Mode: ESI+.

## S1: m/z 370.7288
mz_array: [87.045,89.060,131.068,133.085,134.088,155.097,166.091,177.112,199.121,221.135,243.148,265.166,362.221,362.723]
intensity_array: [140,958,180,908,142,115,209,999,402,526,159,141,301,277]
Low-mass fragments fit 89.060 C4H9O2+, 87.045 C4H7O2+. It comes off at 189 s.

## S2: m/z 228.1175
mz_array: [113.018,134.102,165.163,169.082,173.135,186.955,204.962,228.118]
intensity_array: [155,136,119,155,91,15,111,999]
Best ion formula, uncertain: C9H19NNaO4+. Another ion of the same compound would help confirm this. It comes off at 191 s.

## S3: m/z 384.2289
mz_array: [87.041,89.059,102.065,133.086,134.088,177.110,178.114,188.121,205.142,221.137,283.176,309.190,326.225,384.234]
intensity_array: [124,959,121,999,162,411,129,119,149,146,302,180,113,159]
Low-mass fragments fit 89.059 C4H9O2+. It comes off at 193 s.

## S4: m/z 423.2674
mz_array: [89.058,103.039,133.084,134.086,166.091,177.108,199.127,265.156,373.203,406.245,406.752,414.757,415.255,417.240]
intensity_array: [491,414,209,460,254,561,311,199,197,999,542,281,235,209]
Low-mass fragments fit 89.058 C4H9O2+. It comes off at 196 s.

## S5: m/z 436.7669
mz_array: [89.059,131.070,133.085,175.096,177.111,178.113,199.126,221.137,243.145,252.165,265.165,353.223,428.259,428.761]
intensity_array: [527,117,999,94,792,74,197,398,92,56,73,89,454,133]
Low-mass fragments fit 89.059 C4H9O2+. It comes off at 199 s.

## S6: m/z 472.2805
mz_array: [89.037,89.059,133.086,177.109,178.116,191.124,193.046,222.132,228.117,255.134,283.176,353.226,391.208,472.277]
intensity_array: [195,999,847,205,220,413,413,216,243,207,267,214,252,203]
Best ion formula, uncertain: C20H42NO11+. This scan alone may not settle the call. Estimated probability 0.77. It comes off at 205 s.
Peak formulas, by exact mass: 89.037 C7H5+ | 89.059 C4H9O2+ | 133.086 C6H13O3+ | 222.132 C9H20NO5+ | 283.176 C12H27O7+ | 472.277 C20H42NO11+ precursor

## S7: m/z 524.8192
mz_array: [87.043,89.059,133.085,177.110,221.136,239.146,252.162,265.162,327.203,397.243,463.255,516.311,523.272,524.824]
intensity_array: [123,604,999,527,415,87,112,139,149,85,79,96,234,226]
Low-mass fragments fit 89.059 C4H9O2+, 87.043 C4H7O2+. It comes off at 208 s.

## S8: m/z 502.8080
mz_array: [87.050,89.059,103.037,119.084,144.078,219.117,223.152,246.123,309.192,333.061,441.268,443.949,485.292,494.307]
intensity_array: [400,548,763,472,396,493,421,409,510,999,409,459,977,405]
Low-mass fragments fit 103.037 C4H7O3+, 89.059 C4H9O2+. It comes off at 209 s.

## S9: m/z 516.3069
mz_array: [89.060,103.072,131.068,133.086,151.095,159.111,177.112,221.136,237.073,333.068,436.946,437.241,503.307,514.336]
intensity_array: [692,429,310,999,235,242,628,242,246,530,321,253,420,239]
Low-mass fragments fit 89.060 C4H9O2+. It comes off at 210 s.

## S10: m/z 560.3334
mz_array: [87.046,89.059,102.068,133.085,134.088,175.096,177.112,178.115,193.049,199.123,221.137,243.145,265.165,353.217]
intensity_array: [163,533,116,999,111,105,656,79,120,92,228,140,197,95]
Best ion formula, uncertain: C24H50NO13+. This scan alone may not settle the call. Estimated probability 0.68. It comes off at 212 s.
Peak formulas, by exact mass: 89.059 C4H9O2+ | 133.085 C6H13O3+ | 175.096 C8H15O4+ | 177.112 C8H17O4+ | 193.049 C10H9O4+ | 221.137 C10H21O5+ | 265.165 C12H25O6+ | 353.217 C16H33O8+

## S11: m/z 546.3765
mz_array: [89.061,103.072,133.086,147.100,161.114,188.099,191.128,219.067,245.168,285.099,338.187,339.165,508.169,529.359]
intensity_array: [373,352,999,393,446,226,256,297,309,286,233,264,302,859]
Low-mass fragments fit 89.061 C4H9O2+. It comes off at 222 s.

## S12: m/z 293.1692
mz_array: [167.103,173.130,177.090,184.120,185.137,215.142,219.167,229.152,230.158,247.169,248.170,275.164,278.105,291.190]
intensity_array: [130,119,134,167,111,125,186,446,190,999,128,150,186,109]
Mass differences fit CH2O2 + H2O to 229.152, C2H2O3 to 219.167. It comes off at 236 s.

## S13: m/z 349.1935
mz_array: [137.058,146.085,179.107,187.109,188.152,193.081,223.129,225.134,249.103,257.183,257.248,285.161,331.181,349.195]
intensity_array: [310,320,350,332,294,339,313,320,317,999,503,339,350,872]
Mass differences fit H2O to 331.181. It comes off at 242 s.

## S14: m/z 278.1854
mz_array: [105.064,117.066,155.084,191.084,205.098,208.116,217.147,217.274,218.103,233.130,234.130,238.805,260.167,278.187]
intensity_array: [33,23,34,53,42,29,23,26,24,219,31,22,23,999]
Tentative formulas, best first: C15H24N3O2+ 0.18. Mass differences fit C2H7N to 233.130. It comes off at 248 s.

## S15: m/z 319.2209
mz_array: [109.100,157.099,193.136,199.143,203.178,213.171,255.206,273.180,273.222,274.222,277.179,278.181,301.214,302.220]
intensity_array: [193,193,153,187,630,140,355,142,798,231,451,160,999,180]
Best ion formula, uncertain: C20H29O3+. The selected precursor is its M+2 isotope peak. It comes off at 256 s.

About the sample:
Source: Homo sapiens
Instrument: maXis
Preparation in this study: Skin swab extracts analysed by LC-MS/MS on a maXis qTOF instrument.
Material: skin swab extract
Title: skin swabs
